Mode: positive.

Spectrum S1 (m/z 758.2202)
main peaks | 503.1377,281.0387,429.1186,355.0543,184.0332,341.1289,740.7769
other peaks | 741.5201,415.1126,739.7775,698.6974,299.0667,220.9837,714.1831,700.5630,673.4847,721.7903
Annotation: Reads as siloxane background ion. A better scan would help confirm this. Observed at 2054 s.

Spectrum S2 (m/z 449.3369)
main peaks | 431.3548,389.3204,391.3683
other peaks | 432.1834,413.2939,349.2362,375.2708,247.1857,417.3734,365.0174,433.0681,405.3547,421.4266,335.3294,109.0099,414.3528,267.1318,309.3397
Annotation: Tentative composition C26H45N2O4+. Some main peaks are unassigned, so the spectrum may be mixed. Observed at 1970 s.

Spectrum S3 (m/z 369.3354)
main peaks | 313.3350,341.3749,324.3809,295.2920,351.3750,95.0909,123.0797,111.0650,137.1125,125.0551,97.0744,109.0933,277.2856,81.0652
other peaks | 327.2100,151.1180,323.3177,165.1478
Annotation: Tentative composition C23H45O3+. A better scan would help confirm this. Observed at 2332 s.

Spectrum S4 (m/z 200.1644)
main peaks | 116.1068 [C6H14NO+ (loss of C5H8O)],158.1172 [C8H16NO2+ (loss of C3H6)],139.1227,200.1642 [C11H22NO2+ (precursor)],140.1260,98.0963 [C6H12N+]
other peaks | 140.1065 [C8H14NO+ (loss of C3H8O)],158.1528,97.0760
Annotation: Likely formula C11H21NO2 ([M+H]+, ion C11H22NO2+). Observed at 1981 s.

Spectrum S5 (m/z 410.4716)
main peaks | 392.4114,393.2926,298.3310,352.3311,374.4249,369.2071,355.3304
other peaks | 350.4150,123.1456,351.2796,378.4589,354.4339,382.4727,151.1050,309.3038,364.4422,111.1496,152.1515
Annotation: Tentative composition C28H60N+. Some main peaks are unassigned, so the spectrum may be mixed. Observed at 2189 s.

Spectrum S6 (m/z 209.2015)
main peaks | 209.2003 [C13H25N2+ (precursor)],100.1119 [C6H14N+]
other peaks | 182.1897 [C12H24N+ (loss of HCN)],139.1225 [C8H15N2+ (loss of C5H10)],153.1380 [C9H17N2+ (loss of C4H8)],151.0751,163.1111,166.1584 [C11H20N+ (loss of C2H5N)],152.1431 [C10H18N+ (loss of C3H7N)],121.1009 [C9H13+ (loss of C4H12N2)],149.1321 [C11H17+ (loss of C2H8N2)],107.0853 [C8H11+],191.1426,135.1163 [C10H15+ (loss of C3H10N2)],191.1058,149.0958,167.1059,135.0803
Annotation: Likely formula C13H24N2 ([M+H]+, ion C13H25N2+). Observed at 1752 s.

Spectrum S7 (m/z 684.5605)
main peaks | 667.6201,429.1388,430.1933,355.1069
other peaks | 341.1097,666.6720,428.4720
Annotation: Reads as siloxane background ion. A better scan would help confirm this. Observed at 2001 s.

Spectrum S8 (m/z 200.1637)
main peaks | 116.1066 [C6H14NO+ (loss of C5H8O)],158.1170 [C8H16NO2+ (loss of C3H6)],139.1225,140.1258,98.0962 [C6H12N+],200.1637 [C11H22NO2+ (precursor)]
other peaks | 140.1064 [C8H14NO+ (loss of C3H8O)],97.0757,158.1525
Annotation: Likely formula C11H21NO2 ([M+H]+, ion C11H22NO2+). Observed at 2317 s.

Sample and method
Source: Homo sapiens
Mass spectrometer: LTQ Orbitrap Velos
Time: 48 h
Material: primary lung fibroblasts
Treatment: icMERS-CoV infection
Method: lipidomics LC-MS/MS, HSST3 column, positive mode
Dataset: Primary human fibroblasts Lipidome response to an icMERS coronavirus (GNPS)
